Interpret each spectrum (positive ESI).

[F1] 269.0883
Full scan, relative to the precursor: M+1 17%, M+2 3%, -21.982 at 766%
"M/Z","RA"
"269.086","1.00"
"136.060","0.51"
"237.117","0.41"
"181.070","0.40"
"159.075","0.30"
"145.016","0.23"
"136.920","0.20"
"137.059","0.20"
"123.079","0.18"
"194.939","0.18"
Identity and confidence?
By mass alone: 159.075 C6H11N2O3+, 137.059 C8H9O2+, 136.060 C5H6N5+. Often a marker: 136.060 (protonated adenine); isomers are possible. Eluted at 2.9 min. Collision energy 19.

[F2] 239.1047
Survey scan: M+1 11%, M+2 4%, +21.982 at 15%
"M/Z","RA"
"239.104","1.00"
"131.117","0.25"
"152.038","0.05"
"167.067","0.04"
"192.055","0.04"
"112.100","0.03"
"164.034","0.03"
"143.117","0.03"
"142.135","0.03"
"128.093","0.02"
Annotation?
Likely 4-(2-Hydroxyethyl)-1-piperazineethanesulfonic acid, O=S(=O)(O)CCN1CCN(CCO)CC1 (C8H18N2O4S, [M+H]+). Likely class: Diazinanes. This scan alone may not settle the call. Estimated probability 0.79. Eluted at 3.1 min. Collision energy 17.
Candidates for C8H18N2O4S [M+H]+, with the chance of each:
  4-(2-Hydroxyethyl)-1-piperazineethanesulfonic acid, O=S(=O)(O)CCN1CCN(CCO)CC1 0.79
  none of these 0.21
Peaks:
  131.117 C6H15N2O+
  143.117 C7H15N2O+
  239.104 C8H19N2O4S+ precursor

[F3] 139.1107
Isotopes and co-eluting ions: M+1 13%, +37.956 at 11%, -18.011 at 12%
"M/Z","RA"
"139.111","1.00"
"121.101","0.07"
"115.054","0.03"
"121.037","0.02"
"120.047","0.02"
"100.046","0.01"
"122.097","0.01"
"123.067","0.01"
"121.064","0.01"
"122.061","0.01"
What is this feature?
C9H15O+; most likely C9H14O as [M+H]+. No structure assigned. Eluted at 2.8 min. Collision energy 9.

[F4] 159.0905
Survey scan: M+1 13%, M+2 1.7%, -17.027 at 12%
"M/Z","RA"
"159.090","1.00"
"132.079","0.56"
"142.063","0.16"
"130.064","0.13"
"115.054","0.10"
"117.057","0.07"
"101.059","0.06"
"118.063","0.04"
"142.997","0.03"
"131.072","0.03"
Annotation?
Ion formula probably C10H11N2+. This spectrum alone may not be enough to confirm it. Estimated probability 0.67. Eluted at 3.5 min. Collision energy 10.
Peaks:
  115.054 C9H7+
  117.057 C8H7N+•
  130.064 C9H8N+
  132.079 C9H10N+
  159.090 C10H11N2+ precursor

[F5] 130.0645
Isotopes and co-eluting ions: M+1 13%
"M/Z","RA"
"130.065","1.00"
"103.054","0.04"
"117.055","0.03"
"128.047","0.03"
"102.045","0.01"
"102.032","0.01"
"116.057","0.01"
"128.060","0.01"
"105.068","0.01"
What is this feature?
Composition C9H8N+; not identified further. This scan alone may not settle the call. Eluted at 4.0 min. Collision energy 8.

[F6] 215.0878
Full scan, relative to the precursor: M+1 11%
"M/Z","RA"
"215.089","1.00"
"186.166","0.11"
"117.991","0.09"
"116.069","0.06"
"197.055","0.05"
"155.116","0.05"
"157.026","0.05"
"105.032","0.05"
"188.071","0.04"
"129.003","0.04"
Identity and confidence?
No annotation. Eluted at 3.9 min. Collision energy 15.

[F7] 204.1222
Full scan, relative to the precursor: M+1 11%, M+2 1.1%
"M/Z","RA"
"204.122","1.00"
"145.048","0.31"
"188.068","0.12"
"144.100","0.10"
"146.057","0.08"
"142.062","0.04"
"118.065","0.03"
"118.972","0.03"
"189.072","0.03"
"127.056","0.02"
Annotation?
C9H18NO4+; most likely C9H18NO4 as [M]+. No structure assigned. This scan alone may not settle the call. Estimated probability 0.71. Eluted at 2.7 min. Collision energy 14.
Candidates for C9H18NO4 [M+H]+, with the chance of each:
  Acetylcarnitine, CC(=O)OC(CC(=O)O)C[N+](C)(C)C 0.10
  none of these 0.90
Peaks:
  144.100 C7H14NO2+
  145.048 C6H9O4+
  204.122 C9H18NO4+ precursor

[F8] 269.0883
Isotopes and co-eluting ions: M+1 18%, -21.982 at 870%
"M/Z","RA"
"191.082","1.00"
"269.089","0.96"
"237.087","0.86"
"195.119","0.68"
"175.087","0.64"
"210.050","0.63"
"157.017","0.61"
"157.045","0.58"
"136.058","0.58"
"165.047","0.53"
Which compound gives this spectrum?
Composition C13H14N2NaO3+; not identified further. This ion alone may not settle the call. Eluted at 4.4 min. Collision energy 19.

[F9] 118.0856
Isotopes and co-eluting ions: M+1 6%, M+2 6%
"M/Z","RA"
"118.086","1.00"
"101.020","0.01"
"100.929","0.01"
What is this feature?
Composition C5H12NO2+; not identified further. This scan alone may not settle the call. Eluted at 2.9 min. Collision energy 7.

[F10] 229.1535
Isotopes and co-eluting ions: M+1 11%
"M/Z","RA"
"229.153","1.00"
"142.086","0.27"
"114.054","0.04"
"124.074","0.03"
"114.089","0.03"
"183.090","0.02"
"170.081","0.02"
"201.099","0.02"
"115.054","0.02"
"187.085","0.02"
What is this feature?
C11H21N2O3+; most likely C11H20N2O3 as [M+H]+. No structure assigned. Estimated probability 0.71. Eluted at 4.3 min. Collision energy 16.
Candidates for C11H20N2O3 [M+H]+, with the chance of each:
  Tmap, CC(C(=O)N1CCCC1C(=O)[O-])[N+](C)(C)C 0.43
  none of these 0.57
Peaks:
  114.054 C5H8NO2+
  115.054 C9H7+
  124.074 C7H10NO+
  142.086 C7H12NO2+
  229.153 C11H21N2O3+ precursor

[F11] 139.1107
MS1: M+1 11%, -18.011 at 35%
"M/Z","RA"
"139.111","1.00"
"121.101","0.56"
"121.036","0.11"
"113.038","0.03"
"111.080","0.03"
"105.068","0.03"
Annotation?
C9H15O+; most likely C9H14O as [M+H]+. No structure assigned. Estimated probability 0.72. Eluted at 4.1 min. Collision energy 9.
Candidates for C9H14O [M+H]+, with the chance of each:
  Trans,cis-2,6-Nonadienal, CCC=CCCC=CC=O 0.07
  none of these 0.93
Peaks:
  105.068 C8H9+
  111.080 C7H11O+
  121.101 C9H13+
  139.111 C9H15O+ precursor

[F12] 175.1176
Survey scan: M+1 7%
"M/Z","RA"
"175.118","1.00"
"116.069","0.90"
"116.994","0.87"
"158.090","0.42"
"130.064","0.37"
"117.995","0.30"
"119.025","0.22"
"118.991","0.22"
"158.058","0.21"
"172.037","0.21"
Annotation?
Precursor loses NH3 to 158.090. Eluted at 2.2 min. Collision energy 12.

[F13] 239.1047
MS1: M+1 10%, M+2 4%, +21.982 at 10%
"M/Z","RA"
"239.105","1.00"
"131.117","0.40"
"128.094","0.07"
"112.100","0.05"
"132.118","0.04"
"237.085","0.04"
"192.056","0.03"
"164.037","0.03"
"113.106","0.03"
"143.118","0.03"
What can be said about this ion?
Likely 4-(2-Hydroxyethyl)-1-piperazineethanesulfonic acid, O=S(=O)(O)CCN1CCN(CCO)CC1 (C8H18N2O4S, [M+H]+). This scan alone may not settle the call. Estimated probability 0.79. Eluted at 3.4 min. Collision energy 17.
Candidates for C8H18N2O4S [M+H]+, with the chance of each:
  4-(2-Hydroxyethyl)-1-piperazineethanesulfonic acid, O=S(=O)(O)CCN1CCN(CCO)CC1 0.79
  none of these 0.21
Peaks:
  113.106 C6H13N2+
  131.117 C6H15N2O+
  239.105 C8H19N2O4S+ precursor

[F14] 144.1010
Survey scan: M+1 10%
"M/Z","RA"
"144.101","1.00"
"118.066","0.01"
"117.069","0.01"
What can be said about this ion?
Composition C7H14NO2+; not identified further. This scan alone may not settle the call. Eluted at 3.1 min. Collision energy 9.

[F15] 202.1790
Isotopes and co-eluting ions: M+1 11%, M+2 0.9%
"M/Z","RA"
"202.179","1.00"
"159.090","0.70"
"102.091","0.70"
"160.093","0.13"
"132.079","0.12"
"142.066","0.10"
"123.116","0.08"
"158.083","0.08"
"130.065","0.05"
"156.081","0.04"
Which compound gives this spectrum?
Ion formula probably C11H24NO2+. Eluted at 3.7 min. Collision energy 14.

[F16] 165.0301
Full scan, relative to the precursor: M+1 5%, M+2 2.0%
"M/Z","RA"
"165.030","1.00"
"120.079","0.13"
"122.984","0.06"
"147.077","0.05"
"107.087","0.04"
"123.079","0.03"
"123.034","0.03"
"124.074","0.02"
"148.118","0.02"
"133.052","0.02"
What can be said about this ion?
Precursor loses C3H6 to 122.984. Eluted at 3.1 min. Collision energy 11.

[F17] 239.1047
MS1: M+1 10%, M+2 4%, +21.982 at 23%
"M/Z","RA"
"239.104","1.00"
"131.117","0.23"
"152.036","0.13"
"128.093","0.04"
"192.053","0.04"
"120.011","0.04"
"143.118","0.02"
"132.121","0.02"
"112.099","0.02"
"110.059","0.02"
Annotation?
[M+H]+ of C8H18N2O4S; a weak lead is 4-(2-Hydroxyethyl)-1-piperazineethanesulfonic acid, O=S(=O)(O)CCN1CCN(CCO)CC1 or something close to it. Likely class: Diazinanes. Estimated probability 0.70. Eluted at 2.3 min. Collision energy 17.
Candidates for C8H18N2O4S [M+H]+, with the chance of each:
  4-(2-Hydroxyethyl)-1-piperazineethanesulfonic acid, O=S(=O)(O)CCN1CCN(CCO)CC1 0.39
  none of these 0.61
Peaks:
  110.059 C6H8NO+
  120.011 C3H6NO2S+
  131.117 C6H15N2O+
  143.118 C7H15N2O+
  152.036 C4H10NO3S+
  239.104 C8H19N2O4S+ precursor

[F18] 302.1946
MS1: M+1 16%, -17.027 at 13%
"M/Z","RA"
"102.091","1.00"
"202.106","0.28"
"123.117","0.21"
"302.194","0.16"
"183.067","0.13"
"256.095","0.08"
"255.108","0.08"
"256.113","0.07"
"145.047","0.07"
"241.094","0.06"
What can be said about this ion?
Ion formula probably C15H28NO5+. Estimated probability 0.80. Eluted at 4.1 min. Collision energy 22.
Peaks:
  102.091 C5H12NO+
  123.117 C9H15+
  202.106 C9H16NO4+
  302.194 C15H28NO5+ precursor

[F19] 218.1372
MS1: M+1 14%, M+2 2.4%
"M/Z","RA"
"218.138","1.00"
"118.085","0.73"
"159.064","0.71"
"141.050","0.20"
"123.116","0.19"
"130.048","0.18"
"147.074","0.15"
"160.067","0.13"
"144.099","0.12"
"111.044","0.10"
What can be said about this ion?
Ion formula probably C10H20NO4+. Estimated probability 0.87. Eluted at 4.0 min. Collision energy 15.
Peaks:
  111.044 C6H7O2+
  118.085 C5H12NO2+
  123.116 C9H15+
  130.048 C5H8NO3+
  159.064 C7H11O4+
  218.138 C10H20NO4+ precursor

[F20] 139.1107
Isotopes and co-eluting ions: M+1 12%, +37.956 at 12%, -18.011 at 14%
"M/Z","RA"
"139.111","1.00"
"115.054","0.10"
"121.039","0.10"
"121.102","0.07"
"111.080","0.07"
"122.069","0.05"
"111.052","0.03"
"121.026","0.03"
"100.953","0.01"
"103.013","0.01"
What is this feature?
Ion formula probably C9H15O+. Eluted at 3.5 min. Collision energy 9.

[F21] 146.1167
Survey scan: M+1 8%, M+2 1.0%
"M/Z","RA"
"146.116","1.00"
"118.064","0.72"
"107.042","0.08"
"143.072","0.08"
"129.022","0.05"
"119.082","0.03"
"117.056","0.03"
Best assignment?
Ion formula probably C7H16NO2+. Eluted at 2.5 min. Collision energy 9.

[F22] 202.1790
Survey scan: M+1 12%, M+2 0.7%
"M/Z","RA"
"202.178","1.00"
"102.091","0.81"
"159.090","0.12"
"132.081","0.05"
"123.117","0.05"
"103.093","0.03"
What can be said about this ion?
[M+H]+ of C11H23NO2; best candidate, uncertain: 4-Hydroxy-1-(2-hydroxyethyl)-2,2,6,6-tetramethylpiperidine, CC1(C)CC(O)CC(C)(C)N1CCO. Likely class: Piperidines. This scan alone may not settle the call. Estimated probability 0.57. Eluted at 3.2 min. Collision energy 14.
Candidates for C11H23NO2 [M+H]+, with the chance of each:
  4-Hydroxy-1-(2-hydroxyethyl)-2,2,6,6-tetramethylpiperidine, CC1(C)CC(O)CC(C)(C)N1CCO 0.57
  1-(2-hydroxyethyl)-2,2,5,6-tetramethylpiperidin-4-ol, CC1C(O)CC(C)(C)N(CCO)C1C 0.04
  1-hydroxy-2,2,6-trimethyl-6-propylpiperidin-4-ol, CCCC1(C)CC(O)CC(C)(C)N1O 0.03
  none of these 0.36
Peaks:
  102.091 C5H12NO+
  123.117 C9H15+
  202.178 C11H24NO2+ precursor

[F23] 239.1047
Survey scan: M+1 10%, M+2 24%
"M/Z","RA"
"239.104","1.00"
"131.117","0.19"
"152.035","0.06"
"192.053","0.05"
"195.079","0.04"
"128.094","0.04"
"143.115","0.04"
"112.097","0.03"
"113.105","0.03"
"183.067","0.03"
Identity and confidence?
Ion formula probably C8H19N2O4S+. This scan alone may not settle the call. Eluted at 3.8 min. Collision energy 17.

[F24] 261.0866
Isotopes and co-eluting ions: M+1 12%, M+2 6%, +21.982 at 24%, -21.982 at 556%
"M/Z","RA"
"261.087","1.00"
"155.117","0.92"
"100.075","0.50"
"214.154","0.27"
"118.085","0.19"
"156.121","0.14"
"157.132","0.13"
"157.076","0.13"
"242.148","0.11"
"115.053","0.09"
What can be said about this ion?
Likely 4-(2-Hydroxyethyl)-1-piperazineethanesulfonic acid, O=S(=O)(O)CCN1CCN(CCO)CC1 (C8H18N2O4S, [M+Na]+). Likely class: Diazinanes. This ion alone may not settle the call. Estimated probability 0.78. Eluted at 2.4 min. Collision energy 18.
Peaks:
  100.075 C5H10NO+
  118.085 C5H12NO2+
  155.117 C8H15N2O+
  157.076 C5H14N2NaS+
  157.132 C8H17N2O+
  261.087 C8H18N2NaO4S+ precursor

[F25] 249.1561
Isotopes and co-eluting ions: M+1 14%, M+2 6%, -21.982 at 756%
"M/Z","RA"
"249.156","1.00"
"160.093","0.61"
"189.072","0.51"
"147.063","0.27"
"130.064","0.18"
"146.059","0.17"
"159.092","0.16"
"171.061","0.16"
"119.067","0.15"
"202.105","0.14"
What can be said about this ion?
Composition C12H22N2NaO2+; not identified further. This ion alone may not settle the call. Eluted at 4.3 min. Collision energy 17.

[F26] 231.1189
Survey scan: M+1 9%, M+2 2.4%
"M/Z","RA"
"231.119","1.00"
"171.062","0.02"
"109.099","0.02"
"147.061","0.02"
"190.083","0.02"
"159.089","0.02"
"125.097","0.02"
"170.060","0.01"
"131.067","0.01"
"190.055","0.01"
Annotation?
Ion formula probably C9H20NaO5+. This ion alone may not settle the call. Eluted at 4.0 min. Collision energy 16.

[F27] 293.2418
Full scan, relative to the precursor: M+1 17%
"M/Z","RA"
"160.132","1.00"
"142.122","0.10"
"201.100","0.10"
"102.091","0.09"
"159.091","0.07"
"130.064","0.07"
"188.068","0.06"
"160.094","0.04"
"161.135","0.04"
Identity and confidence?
[M+H]+ of C14H32N2O4; best candidate, uncertain: Edetol, CC(O)CN(CCN(CC(C)O)CC(C)O)CC(C)O. Estimated probability 0.51. Eluted at 4.1 min. Collision energy 21.
Candidates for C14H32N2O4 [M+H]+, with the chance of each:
  Edetol, CC(O)CN(CCN(CC(C)O)CC(C)O)CC(C)O 0.51
  none of these 0.49
Peaks:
  102.091 C5H12NO+
  142.122 C8H16NO+
  160.132 C8H18NO2+

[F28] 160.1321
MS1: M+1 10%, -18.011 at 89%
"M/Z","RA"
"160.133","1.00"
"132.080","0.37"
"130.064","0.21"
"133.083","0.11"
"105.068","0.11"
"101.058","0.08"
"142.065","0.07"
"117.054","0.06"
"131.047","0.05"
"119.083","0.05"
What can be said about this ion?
Ion formula probably C8H18NO2+. This scan alone may not settle the call. Eluted at 3.3 min. Collision energy 10.

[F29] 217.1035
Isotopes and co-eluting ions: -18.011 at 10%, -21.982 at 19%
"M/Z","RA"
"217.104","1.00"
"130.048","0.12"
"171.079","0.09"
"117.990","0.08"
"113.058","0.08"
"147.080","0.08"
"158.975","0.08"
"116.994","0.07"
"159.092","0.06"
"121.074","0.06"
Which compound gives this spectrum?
Not annotated. Eluted at 3.8 min. Collision energy 14.9.

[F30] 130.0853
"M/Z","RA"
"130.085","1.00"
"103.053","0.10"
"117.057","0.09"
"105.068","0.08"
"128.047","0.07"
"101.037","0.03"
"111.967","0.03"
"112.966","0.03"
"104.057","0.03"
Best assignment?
Composition C6H12NO2+; not identified further. This scan alone may not settle the call. The spectrum may be mixed. Eluted at 2.2 min. Collision energy 8.

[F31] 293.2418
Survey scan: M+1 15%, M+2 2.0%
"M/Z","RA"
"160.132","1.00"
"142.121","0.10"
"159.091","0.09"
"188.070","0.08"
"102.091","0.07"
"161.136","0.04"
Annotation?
[M+H]+ of C14H32N2O4; best candidate, uncertain: Edetol, CC(O)CN(CCN(CC(C)O)CC(C)O)CC(C)O. Estimated probability 0.52. Eluted at 2.7 min. Collision energy 21.
Candidates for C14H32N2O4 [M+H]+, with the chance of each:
  Edetol, CC(O)CN(CCN(CC(C)O)CC(C)O)CC(C)O 0.52
  none of these 0.48
Peaks:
  102.091 C5H12NO+
  142.121 C8H16NO+
  160.132 C8H18NO2+

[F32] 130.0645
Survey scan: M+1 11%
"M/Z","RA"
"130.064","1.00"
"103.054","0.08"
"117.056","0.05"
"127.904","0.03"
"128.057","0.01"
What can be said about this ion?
Composition C9H8N+; not identified further. Estimated probability 0.99. Eluted at 3.6 min. Collision energy 8.
Candidates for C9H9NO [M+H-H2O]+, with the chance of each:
  Indole-3-carbinol, OCc1c[nH]c2ccccc12 0.30
  none of these 0.70
Peaks:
  103.054 C8H7+
  117.056 C8H7N+•

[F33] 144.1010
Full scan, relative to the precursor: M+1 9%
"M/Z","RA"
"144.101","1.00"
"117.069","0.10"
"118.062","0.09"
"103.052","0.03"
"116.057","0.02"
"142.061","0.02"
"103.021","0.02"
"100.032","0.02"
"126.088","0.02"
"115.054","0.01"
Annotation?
Ion formula probably C7H14NO2+. This scan alone may not settle the call. Eluted at 3.6 min. Collision energy 9.

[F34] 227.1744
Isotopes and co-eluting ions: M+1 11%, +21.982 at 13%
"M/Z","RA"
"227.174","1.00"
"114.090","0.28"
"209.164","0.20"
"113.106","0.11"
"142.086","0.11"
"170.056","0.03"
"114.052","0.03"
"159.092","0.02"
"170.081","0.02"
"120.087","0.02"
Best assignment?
Ion formula probably C12H23N2O2+. This spectrum alone may not be enough to confirm it. Estimated probability 0.67. Eluted at 4.2 min. Collision energy 16.
Peaks:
  113.106 C6H13N2+
  114.090 C6H12NO+
  209.164 C12H21N2O+
  227.174 C12H23N2O2+ precursor

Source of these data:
Organism or sample type: Homo sapiens
Instrument: Agilent 6550 QTOF
Run details: method: RPLC positive mode; material: follicular fluid; sample source: Follicular fluid; fertility status: Control
Title: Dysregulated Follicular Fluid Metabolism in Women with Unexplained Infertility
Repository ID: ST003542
